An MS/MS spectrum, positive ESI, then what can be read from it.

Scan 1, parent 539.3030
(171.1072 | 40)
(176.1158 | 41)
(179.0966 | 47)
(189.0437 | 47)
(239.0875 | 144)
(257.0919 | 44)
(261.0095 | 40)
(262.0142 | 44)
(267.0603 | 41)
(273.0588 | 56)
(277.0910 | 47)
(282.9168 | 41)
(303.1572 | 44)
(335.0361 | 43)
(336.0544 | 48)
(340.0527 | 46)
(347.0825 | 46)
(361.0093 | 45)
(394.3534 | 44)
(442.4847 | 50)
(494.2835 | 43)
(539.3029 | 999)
Best ion formula, uncertain: C23H48NaO12+. This ion alone may not settle the call. Eluted at 211 s.

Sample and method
Instrument: maXis
Method: C18 reversed phase, positive mode, LC-MS/MS, maXis Impact
Run type: blank
Title: Swab background analysis of catchall buccal swabs
Accession: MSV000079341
